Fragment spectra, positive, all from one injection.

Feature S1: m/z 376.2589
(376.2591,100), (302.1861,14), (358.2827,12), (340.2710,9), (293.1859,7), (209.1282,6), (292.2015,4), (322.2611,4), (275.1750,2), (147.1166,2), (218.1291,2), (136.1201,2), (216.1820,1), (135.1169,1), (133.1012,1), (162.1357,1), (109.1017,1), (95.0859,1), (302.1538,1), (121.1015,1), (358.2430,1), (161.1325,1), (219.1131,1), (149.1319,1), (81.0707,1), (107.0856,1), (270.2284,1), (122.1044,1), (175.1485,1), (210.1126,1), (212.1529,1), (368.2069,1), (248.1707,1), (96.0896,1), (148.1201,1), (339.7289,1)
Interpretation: [M+H]+ of C21H33N3O3; best candidate, uncertain: CC(C)(C)C(=O)Nc1cc(NC(=O)C(C)(C)C)cc(NC(=O)C(C)(C)C)c1. Confidence 0.55. RT 328 s.
Chance of each structure for C21H33N3O3 [M+H]+: 0.55 CC(C)(C)C(=O)Nc1cc(NC(=O)C(C)(C)C)cc(NC(=O)C(C)(C)C)c1; 0.45 none of these
Peaks: 81.0707 = C6H9+; 95.0859 = C7H11+; 107.0856 = C8H11+; 109.1017 = C8H13+; 121.1015 = C9H13+; 133.1012 = C10H13+; 135.1169 = C10H15+; 147.1166 = C11H15+; 149.1319 = C11H17+; 161.1325 = C12H17+; 175.1485 = C13H19+; 209.1282 = C11H17N2O2+ (loss of C10H17NO); 210.1126 = C11H16NO3+ (loss of C10H18N2); 218.1291 = C12H16N3O+ (loss of C9H18O2); 219.1131 = C12H15N2O2+ (loss of C9H19NO); 275.1750 = C16H23N2O2+ (loss of C5H11NO); 293.1859 = C16H25N2O3+ (loss of C5H9N); 302.1861 = C17H24N3O2+ (loss of C4H10O); 322.2611 = C19H34N2O2+•; 376.2591 = C21H34N3O3+ (precursor)

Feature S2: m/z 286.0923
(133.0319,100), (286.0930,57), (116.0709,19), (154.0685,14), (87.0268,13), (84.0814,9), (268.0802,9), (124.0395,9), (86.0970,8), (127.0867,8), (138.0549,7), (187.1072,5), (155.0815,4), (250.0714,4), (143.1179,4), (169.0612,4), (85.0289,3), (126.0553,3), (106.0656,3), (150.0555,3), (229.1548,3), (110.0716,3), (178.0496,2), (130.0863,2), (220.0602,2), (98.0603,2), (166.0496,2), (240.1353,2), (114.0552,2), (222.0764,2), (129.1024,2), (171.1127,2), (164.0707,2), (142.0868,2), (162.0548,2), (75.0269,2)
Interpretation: Fragments with one fitting formula: 138.0549 C7H8NO2+, 127.0867 C6H11N2O+, 124.0395 C6H6NO2+, 116.0709 C5H10NO2+, 86.0970 C5H12N+, 84.0814 C5H10N+. RT 24 s.

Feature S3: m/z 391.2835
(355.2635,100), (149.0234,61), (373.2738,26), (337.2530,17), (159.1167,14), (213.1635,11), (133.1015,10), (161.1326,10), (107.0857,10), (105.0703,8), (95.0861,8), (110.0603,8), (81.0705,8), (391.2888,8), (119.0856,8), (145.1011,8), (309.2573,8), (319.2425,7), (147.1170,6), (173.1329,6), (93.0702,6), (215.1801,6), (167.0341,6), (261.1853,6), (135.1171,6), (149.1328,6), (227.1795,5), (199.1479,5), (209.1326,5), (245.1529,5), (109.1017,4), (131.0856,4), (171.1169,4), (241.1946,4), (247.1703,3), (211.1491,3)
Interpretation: Likely 12-Ketolithocholic acid, CC(CCC(=O)O)C1CCC2C3CCC4CC(O)CCC4(C)C3CC(=O)C12C or a close isomer (C24H38O4, [M+H]+). Confidence 0.75. RT 315 s.
Chance of each structure for C24H38O4 [M+H]+: 0.28 12-Ketolithocholic acid, CC(CCC(=O)O)C1CCC2C3CCC4CC(O)CCC4(C)C3CC(=O)C12C; 0.12 3beta-Hydroxy-11-oxo-5beta-cholan-24-oic Acid, CC(CCC(=O)O)C1CCC2C3CCC4CC(O)CCC4(C)C3C(=O)CC12C; 0.06 3alpha,7beta-Dihydroxy-5beta-chol-22-en-24-oic Acid, CC(C=CC(=O)O)C1CCC2C3C(O)CC4CC(O)CCC4(C)C3CCC12C; 0.05 7beta-Hydroxy-12-oxo-5beta-cholan-24-oic Acid, CC(CCC(=O)O)C1CCC2C3C(O)CC4CCCCC4(C)C3CC(=O)C12C; 0.49 none of these
Peaks: 81.0705 = C6H9+; 93.0702 = C7H9+; 95.0861 = C7H11+; 105.0703 = C8H9+; 107.0857 = C8H11+; 109.1017 = C8H13+; 119.0856 = C9H11+; 133.1015 = C10H13+; 135.1171 = C10H15+; 145.1011 = C11H13+; 147.1170 = C11H15+; 149.0234 = C8H5O3+; 149.1328 = C11H17+; 159.1167 = C12H15+; 161.1326 = C12H17+; 167.0341 = C8H7O4+; 173.1329 = C13H17+; 199.1479 = C15H19+ (loss of C9H20O4); 209.1326 = C16H17+ (loss of C8H22O4); 213.1635 = C16H21+ (loss of C8H18O4); 215.1801 = C16H23+ (loss of C8H16O4); 227.1795 = C17H23+ (loss of C7H16O4); 261.1853 = C17H25O2+ (loss of C7H14O2); 319.2425 = C24H31+ (loss of H8O4); 337.2530 = C24H33O+ (loss of 3 H2O); 355.2635 = C24H35O2+ (loss of 2 H2O); 373.2738 = C24H37O3+ (loss of H2O); 391.2888 = C24H39O4+ (precursor)

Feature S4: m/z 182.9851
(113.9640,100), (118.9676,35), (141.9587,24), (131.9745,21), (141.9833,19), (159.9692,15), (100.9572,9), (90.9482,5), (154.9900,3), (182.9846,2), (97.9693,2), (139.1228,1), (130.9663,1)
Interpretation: Reads as inorganic or metal-containing ion. Confidence 0.80. RT 370 s.

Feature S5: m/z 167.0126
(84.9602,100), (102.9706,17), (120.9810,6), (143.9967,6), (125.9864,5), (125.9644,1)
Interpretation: Likely calcium adduct ion: CaC5H7N2O2+. Confidence 0.89. RT 133 s.

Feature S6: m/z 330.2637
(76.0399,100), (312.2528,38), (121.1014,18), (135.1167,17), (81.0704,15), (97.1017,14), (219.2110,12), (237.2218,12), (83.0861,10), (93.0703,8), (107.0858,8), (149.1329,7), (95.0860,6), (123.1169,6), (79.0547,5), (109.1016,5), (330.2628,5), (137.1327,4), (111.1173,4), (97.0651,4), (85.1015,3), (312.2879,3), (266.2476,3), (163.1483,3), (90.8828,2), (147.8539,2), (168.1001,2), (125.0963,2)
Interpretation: [M+H]+ of C18H35NO4; a weak lead is 3-hydroxyhexadecanoyl glycine, CCCCCCCCCCCCCC(O)CC(=O)NCC(=O)O or something close to it. Class: Carboxylic acids and derivatives. Confidence 0.62. RT 377 s.
Chance of each structure for C18H35NO4 [M+H]+: 0.62 3-hydroxyhexadecanoyl glycine, CCCCCCCCCCCCCC(O)CC(=O)NCC(=O)O; 0.03 CCCCCCCCCC(O)CCCCCC(=O)NCC(=O)O (in silico); 0.35 none of these
Peaks: 76.0399 = C2H6NO2+; 79.0547 = C6H7+; 81.0704 = C6H9+; 83.0861 = C6H11+; 93.0703 = C7H9+; 95.0860 = C7H11+; 97.1017 = C7H13+; 107.0858 = C8H11+; 109.1016 = C8H13+; 121.1014 = C9H13+; 123.1169 = C9H15+; 135.1167 = C10H15+ (loss of C8H21NO4); 137.1327 = C10H17+ (loss of C8H19NO4); 149.1329 = C11H17+ (loss of C7H19NO4); 219.2110 = C16H27+ (loss of C2H9NO4); 237.2218 = C16H29O+ (loss of C2H7NO3); 330.2628 = C18H36NO4+ (precursor)

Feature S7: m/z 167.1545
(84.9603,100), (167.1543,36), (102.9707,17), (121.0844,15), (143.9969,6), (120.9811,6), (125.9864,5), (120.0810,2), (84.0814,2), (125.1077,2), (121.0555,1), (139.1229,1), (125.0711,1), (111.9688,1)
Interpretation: Tentative composition C10H19N2+. This spectrum alone may not be enough to confirm it. Much of the strong signal is not assigned to this ion. RT 18 s.

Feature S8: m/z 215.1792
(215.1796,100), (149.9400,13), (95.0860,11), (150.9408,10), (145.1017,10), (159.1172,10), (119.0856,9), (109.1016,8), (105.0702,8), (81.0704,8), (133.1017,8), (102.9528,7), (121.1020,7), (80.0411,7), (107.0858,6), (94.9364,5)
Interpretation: Tentative composition C16H23+. Confidence 0.71. RT 346 s.
Peaks: 81.0704 = C6H9+ (loss of C10H14); 95.0860 = C7H11+ (loss of C9H12); 105.0702 = C8H9+ (loss of C8H14); 107.0858 = C8H11+ (loss of C8H12); 109.1016 = C8H13+ (loss of C8H10); 119.0856 = C9H11+ (loss of C7H12); 121.1020 = C9H13+ (loss of C7H10); 133.1017 = C10H13+ (loss of C6H10); 145.1017 = C11H13+ (loss of C5H10); 159.1172 = C12H15+ (loss of C4H8); 215.1796 = C16H23+ (precursor)

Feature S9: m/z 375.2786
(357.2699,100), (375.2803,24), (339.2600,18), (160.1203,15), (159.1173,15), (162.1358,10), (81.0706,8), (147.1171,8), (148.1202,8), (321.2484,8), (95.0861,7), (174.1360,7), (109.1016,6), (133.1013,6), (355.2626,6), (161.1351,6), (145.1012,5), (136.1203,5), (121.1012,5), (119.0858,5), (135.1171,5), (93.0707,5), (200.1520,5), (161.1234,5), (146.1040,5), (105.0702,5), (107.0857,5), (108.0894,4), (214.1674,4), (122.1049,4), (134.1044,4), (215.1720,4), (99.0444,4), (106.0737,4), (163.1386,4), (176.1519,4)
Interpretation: Neutral losses: H2O to 357.2699. Candidate ion formulas, none certain: C18H39N4O2S+ (53% of fragment height). Top candidate: [M+H]+ of C18H38N4O2S. Assuming C18H39N4O2S+: peaks explained: 357.2699 C18H37N4OS+, 159.1173 C12H15+, 147.1171 C11H15+, 145.1012 C11H13+, 135.1171 C10H15+, 133.1013 C10H13+, 121.1012 C9H13+, 119.0858 C9H11+, 109.1016 C8H13+, 107.0857 C8H11+, 105.0702 C8H9+, 95.0861 C7H11+, 93.0707 C7H9+, 81.0706 C6H9+. RT 287 s.

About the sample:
Organism or sample type: Mus musculus
Acquired on: Q Exactive
Sample: health: healthy; method: C18 reverse phase, ESI positive, Q Exactive, microflow; material: feces; time: day 96; extract: methanol-water (4:1); treatment: iron-deficient diet; diet phase: returned to normal diet
Project: 09182020 Mouse diet study microflow
Repository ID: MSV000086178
